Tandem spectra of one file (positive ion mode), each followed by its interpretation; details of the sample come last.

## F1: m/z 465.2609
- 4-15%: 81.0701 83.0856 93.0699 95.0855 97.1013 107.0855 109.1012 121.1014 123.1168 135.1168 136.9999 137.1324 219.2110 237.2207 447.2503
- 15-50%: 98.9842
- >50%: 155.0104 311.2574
Best ion formula, uncertain: C22H42O8P+. Estimated probability 0.81. Retention 599 s.
Fragment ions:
  81.0701 C6H9+
  83.0856 C6H11+
  93.0699 C7H9+
  95.0855 C7H11+
  97.1013 C7H13+
  98.9842 H4O4P+
  107.0855 C8H11+
  109.1012 C8H13+
  121.1014 C9H13+
  123.1168 C9H15+
  135.1168 C10H15+
  136.9999 C3H6O4P+
  137.1324 C10H17+
  155.0104 C3H8O5P+
  219.2110 C16H27+
  237.2207 C16H29O+
  311.2574 C19H35O3+
  447.2503 C22H40O7P+

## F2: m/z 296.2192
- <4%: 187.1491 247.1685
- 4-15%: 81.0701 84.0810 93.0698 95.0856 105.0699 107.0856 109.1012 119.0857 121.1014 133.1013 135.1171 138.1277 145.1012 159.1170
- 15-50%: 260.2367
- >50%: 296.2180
Composition C15H31NNaO3+; not identified further. Another ion of the same compound would help confirm this. Estimated probability 0.96. Retention 559 s.
Fragment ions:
  81.0701 C6H9+
  84.0810 C5H10N+
  93.0698 C7H9+
  95.0856 C7H11+
  105.0699 C8H9+
  107.0856 C8H11+
  109.1012 C8H13+
  119.0857 C9H11+
  121.1014 C9H13+
  133.1013 C10H13+
  135.1171 C10H15+
  138.1277 C9H16N+
  145.1012 C11H13+
  159.1170 C12H15+
  187.1491 C14H19+
  296.2180 C15H31NNaO3+ precursor

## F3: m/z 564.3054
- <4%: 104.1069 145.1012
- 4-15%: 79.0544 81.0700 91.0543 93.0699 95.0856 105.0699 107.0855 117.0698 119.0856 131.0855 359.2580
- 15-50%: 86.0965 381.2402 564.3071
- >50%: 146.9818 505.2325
Probably LPC 20:5, C28H48NO7P, as [M+Na]+. Estimated probability 0.81. Retention 580 s.
Fragment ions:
  79.0544 C6H7+
  81.0700 C6H9+
  86.0965 C5H12N+
  91.0543 C7H7+
  93.0699 C7H9+
  95.0856 C7H11+
  105.0699 C8H9+
  107.0855 C8H11+
  117.0698 C9H9+
  119.0856 C9H11+
  131.0855 C10H11+
  146.9818 C2H5NaO4P+
  359.2580 C23H35O3+
  505.2325 C25H39NaO7P+
  564.3071 C28H48NNaO7P+ precursor

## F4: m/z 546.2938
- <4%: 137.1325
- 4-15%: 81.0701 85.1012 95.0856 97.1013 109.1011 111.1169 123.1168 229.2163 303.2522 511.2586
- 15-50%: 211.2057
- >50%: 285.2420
A weak lead: SQMG 14:0, C23H44O11S, [M+NH4]+. Estimated probability 0.67. Retention 578 s.
Fragment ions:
  81.0701 C6H9+
  85.1012 C6H13+
  95.0856 C7H11+
  97.1013 C7H13+
  109.1011 C8H13+
  111.1169 C8H15+
  123.1168 C9H15+
  211.2057 C14H27O+
  229.2163 C14H29O2+
  285.2420 C17H33O3+
  303.2522 C17H35O4+
  511.2586 C23H43O10S+

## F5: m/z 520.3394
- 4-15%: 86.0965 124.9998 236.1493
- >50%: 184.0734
Probably LPC 18:2, C26H50NO7P, as [M+H]+. Estimated probability 0.82. Retention 597 s.
Fragment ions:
  86.0965 C5H12N+
  124.9998 C2H6O4P+
  184.0734 C5H15NO4P+

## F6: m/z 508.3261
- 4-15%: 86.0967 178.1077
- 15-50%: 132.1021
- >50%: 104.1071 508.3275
[M+H]+ of C28H45NO7; probably CCC=CCC=CCC=CCC=CCC=CCC(=O)OCC(O)COC(OCC[N+](C)(C)C)C(=O)[O-] or a near isomer. Estimated probability 0.71. Retention 569 s.
Fragment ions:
  86.0967 C5H12N+
  104.1071 C5H14NO+
  132.1021 C6H14NO2+
  178.1077 C7H16NO4+
  508.3275 C28H46NO7+ precursor
Structure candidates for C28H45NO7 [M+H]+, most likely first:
  CCC=CCC=CCC=CCC=CCC=CCC(=O)OCC(O)COC(OCC[N+](C)(C)C)C(=O)[O-], p=0.71
  other, p=0.29

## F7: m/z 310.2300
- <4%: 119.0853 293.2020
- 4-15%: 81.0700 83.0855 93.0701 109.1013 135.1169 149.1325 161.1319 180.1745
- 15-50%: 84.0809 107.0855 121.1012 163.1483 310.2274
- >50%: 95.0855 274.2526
Mass differences fit HCl to 274.2526. Low-mass fragments fit 163.1483 C12H19+, 149.1325 C11H17+, 135.1169 C10H15+, 121.1012 C9H13+, 109.1013 C8H13+, 107.0855 C8H11+, 95.0855 C7H11+, 93.0701 C7H9+, 84.0809 C5H10N+, 81.0700 C6H9+. Commonly read as 84.0809 (lysine or pipecolate immonium), though other structures fit. Formula: undetermined. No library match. Retention 564 s.

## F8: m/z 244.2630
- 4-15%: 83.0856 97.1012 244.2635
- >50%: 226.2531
A weak lead: SPB 15:0;O, C15H33NO, [M+H]+. Estimated probability 0.59. Retention 580 s.
Fragment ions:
  83.0856 C6H11+
  97.1012 C7H13+
  226.2531 C15H32N+
  244.2635 C15H34NO+ precursor

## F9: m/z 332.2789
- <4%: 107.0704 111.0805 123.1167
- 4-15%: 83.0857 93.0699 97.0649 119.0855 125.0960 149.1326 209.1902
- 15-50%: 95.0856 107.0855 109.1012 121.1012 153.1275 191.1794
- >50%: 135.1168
C18H38NO4+; most likely C18H34O4 as [M+NH4]+. No structure assigned. Estimated probability 0.89. Retention 576 s.
Fragment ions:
  83.0857 C6H11+
  93.0699 C7H9+
  95.0856 C7H11+
  97.0649 C6H9O+
  107.0855 C8H11+
  109.1012 C8H13+
  119.0855 C9H11+
  121.1012 C9H13+
  125.0960 C8H13O+
  135.1168 C10H15+
  149.1326 C11H17+
  153.1275 C10H17O+
Structure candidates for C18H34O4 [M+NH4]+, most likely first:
  CC(C)CC(C)(C#CC(C)(CC(C)C)OCCO)OCCO, p=0.29
  other, p=0.71

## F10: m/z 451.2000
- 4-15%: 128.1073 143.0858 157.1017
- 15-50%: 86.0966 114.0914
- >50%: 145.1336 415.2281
Low-mass fragments fit 157.1017 C12H13+, 145.1336 C7H17N2O+, 143.0858 C11H11+, 114.0914 C6H12NO+, 86.0966 C5H12N+. Commonly read as 86.0966 (leucine or isoleucine immonium), though other structures fit. Formula: undetermined. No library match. Retention 558 s.

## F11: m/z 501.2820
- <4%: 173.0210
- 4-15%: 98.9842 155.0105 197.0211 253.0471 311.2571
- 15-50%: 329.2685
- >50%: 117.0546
A weak lead: LPG 16:0;O, C22H45O10P, [M+H]+. Estimated probability 0.63. Retention 590 s.
Fragment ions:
  98.9842 H4O4P+
  117.0546 C5H9O3+
  155.0105 C3H8O5P+
  197.0211 C5H10O6P+
  253.0471 C8H14O7P+
  311.2571 C19H35O3+
  329.2685 C19H37O4+

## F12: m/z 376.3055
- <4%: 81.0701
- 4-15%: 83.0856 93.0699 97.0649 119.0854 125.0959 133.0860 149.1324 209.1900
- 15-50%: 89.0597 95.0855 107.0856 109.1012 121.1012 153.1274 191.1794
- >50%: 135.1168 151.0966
C20H42NO5+; most likely C20H38O5 as [M+NH4]+. No structure assigned. Estimated probability 0.89. Retention 580 s.
Fragment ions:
  83.0856 C6H11+
  93.0699 C7H9+
  95.0855 C7H11+
  97.0649 C6H9O+
  107.0856 C8H11+
  109.1012 C8H13+
  119.0854 C9H11+
  121.1012 C9H13+
  125.0959 C8H13O+
  135.1168 C10H15+
  149.1324 C11H17+
  151.0966 C6H15O4+
  153.1274 C10H17O+
  191.1794 C14H23+

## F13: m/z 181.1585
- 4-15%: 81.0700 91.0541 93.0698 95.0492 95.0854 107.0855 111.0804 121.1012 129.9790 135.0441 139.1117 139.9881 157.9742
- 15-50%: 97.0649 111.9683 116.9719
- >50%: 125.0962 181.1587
C12H21O+; most likely C12H20O as [M+H]+. No structure assigned. Estimated probability 0.85. Retention 589 s.
Fragment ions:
  81.0700 C6H9+
  91.0541 C7H7+
  93.0698 C7H9+
  95.0492 C6H7O+
  95.0854 C7H11+
  97.0649 C6H9O+
  107.0855 C8H11+
  111.0804 C7H11O+
  121.1012 C9H13+
  125.0962 C8H13O+
  139.1117 C9H15O+
  181.1587 C12H21O+ precursor

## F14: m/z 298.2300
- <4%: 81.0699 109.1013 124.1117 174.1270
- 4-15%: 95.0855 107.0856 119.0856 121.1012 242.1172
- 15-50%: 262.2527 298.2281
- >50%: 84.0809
Best ion formula, uncertain: C18H33ClN+. Estimated probability 0.53. Retention 567 s.
Fragment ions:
  84.0809 C5H10N+
  95.0855 C7H11+
  107.0856 C8H11+
  119.0856 C9H11+
  121.1012 C9H13+
  262.2527 C18H32N+
  298.2281 C18H33ClN+ precursor
Structure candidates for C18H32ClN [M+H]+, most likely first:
  CC(CC12CC3(C)CC(C)(CC(C)(C3)C1Cl)C2)N(C)C, p=0.37
  other, p=0.63

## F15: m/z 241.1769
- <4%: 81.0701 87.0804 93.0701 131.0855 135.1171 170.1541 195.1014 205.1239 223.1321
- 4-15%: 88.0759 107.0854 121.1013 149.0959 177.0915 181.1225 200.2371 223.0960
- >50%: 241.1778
Low-mass fragments fit 170.1541 C10H20NO+, 87.0804 C5H11O+. Formula: undetermined. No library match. Retention 566 s.

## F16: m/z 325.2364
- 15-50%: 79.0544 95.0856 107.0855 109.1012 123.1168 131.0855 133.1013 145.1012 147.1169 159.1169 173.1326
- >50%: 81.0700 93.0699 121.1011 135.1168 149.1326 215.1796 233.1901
Probably MG 16:3, C19H32O4, as [M+H]+. Estimated probability 0.88. Retention 571 s.
Fragment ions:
  79.0544 C6H7+
  81.0700 C6H9+
  93.0699 C7H9+
  95.0856 C7H11+
  107.0855 C8H11+
  109.1012 C8H13+
  121.1011 C9H13+
  123.1168 C9H15+
  131.0855 C10H11+
  133.1013 C10H13+
  135.1168 C10H15+
  145.1012 C11H13+
  147.1169 C11H15+
  149.1326 C11H17+
  159.1169 C12H15+
  173.1326 C13H17+
  215.1796 C16H23+
  233.1901 C16H25O+

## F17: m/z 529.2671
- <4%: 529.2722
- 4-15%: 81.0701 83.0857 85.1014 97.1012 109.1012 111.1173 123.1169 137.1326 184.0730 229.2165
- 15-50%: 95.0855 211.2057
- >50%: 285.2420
Probably SQMG 14:0, C23H44O11S, as [M+H]+. Estimated probability 0.83. Retention 578 s.
Fragment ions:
  81.0701 C6H9+
  83.0857 C6H11+
  85.1014 C6H13+
  95.0855 C7H11+
  97.1012 C7H13+
  109.1012 C8H13+
  111.1173 C8H15+
  123.1169 C9H15+
  137.1326 C10H17+
  211.2057 C14H27O+
  229.2165 C14H29O2+
  285.2420 C17H33O3+
  529.2722 C23H45O11S+ precursor

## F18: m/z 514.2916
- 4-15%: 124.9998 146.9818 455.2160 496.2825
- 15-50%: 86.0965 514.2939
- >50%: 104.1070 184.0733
Probably LPC 18:5, C26H44NO7P, as [M+H]+. Estimated probability 0.74. Retention 563 s.
Fragment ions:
  86.0965 C5H12N+
  104.1070 C5H14NO+
  124.9998 C2H6O4P+
  184.0733 C5H15NO4P+
  496.2825 C26H43NO6P+
  514.2939 C26H45NO7P+ precursor

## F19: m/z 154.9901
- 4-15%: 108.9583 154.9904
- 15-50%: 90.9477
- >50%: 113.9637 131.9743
Likely iron adduct ion: FeC4H7N2O+. Estimated probability 0.92. Retention 583 s.

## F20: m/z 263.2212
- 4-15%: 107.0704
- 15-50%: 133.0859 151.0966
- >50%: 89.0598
[M+H]+ of C14H30O4, probably 2-[2-(2-octoxyethoxy)ethoxy]ethanol, CCCCCCCCOCCOCCOCCO. Estimated probability 0.77. Retention 571 s.
Fragment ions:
  107.0704 C4H11O3+ from *OCCOCCO
  151.0966 C6H15O4+ from *OCCOCCOCCO
Structure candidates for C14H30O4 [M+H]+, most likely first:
  2-[2-(2-octoxyethoxy)ethoxy]ethanol, CCCCCCCCOCCOCCOCCO, p=0.77
  2-[2-[2-(2-ethylhexoxy)ethoxy]ethoxy]ethanol, CCCCC(CC)COCCOCCOCCO, p=0.03
  other, p=0.20

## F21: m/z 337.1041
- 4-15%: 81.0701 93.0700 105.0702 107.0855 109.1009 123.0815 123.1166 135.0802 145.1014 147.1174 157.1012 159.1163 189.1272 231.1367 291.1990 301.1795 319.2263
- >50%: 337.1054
Best ion formula, uncertain: C18H18NaO5+. Estimated probability 0.69. Retention 597 s.
Fragment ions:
  81.0701 C6H9+
  93.0700 C7H9+
  105.0702 C8H9+
  107.0855 C8H11+
  109.1009 C8H13+
  135.0802 C9H11O+
  145.1014 C11H13+
  147.1174 C11H15+
  157.1012 C12H13+
  159.1163 C12H15+
  337.1054 C18H18NaO5+ precursor

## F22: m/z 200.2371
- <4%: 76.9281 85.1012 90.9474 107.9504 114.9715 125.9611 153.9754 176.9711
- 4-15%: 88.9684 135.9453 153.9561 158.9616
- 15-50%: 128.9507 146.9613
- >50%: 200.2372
Best ion formula, uncertain: C13H30N+. The call may need more than this one scan. Retention 559 s.

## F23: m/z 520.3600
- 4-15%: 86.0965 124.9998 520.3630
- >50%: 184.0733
Low-mass fragments fit 86.0965 C5H12N+. Tentative formulas, best first: C28H51NNaO6+ 0.23. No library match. Retention 595 s.

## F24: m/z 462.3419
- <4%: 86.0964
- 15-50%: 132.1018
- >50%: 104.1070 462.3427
Tentatively LDGCC 14:0, CCCCCCCCCCCCCC(=O)OCC(O)COC(OCC[N+](C)(C)C)C(=O)[O-] or a related isomer (C24H47NO7, [M+H]+). Estimated probability 0.63. Retention 595 s.
Fragment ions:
  104.1070 C5H14NO+
  132.1018 C6H14NO2+
  462.3427 C24H48NO7+ precursor
Structure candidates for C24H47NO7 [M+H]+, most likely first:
  LDGCC 14:0, CCCCCCCCCCCCCC(=O)OCC(O)COC(OCC[N+](C)(C)C)C(=O)[O-], p=0.63
  other, p=0.37

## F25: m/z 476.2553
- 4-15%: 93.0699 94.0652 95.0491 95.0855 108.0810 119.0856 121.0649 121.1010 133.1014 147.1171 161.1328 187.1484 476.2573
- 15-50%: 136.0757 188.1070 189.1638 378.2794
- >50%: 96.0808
Mass differences fit H3PO4 to 378.2794. Low-mass fragments fit 161.1328 C12H17+, 147.1171 C11H15+, 136.0757 C8H10NO+, 133.1014 C10H13+, 121.1010 C9H13+, 121.0649 C8H9O+, 119.0856 C9H11+, 108.0810 C7H10N+, 96.0808 C6H10N+, 95.0855 C7H11+, 95.0491 C6H7O+, 94.0652 C6H8N+, 93.0699 C7H9+. Commonly read as 136.0757 (tyrosine immonium), though other structures fit. Tentative formulas, best first: C26H39NO5P+ 0.30. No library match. Retention 568 s.

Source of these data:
Source given for the study: environmental samples
Acquired on: Q Exactive
Study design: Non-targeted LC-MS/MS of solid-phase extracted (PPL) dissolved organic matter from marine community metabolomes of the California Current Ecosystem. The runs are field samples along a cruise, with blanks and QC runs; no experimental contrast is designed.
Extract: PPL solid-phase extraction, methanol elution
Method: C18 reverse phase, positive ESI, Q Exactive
Latitude and longitude as deposited: 34.85 N, 121.58 W
Material: seawater dissolved organic matter
Data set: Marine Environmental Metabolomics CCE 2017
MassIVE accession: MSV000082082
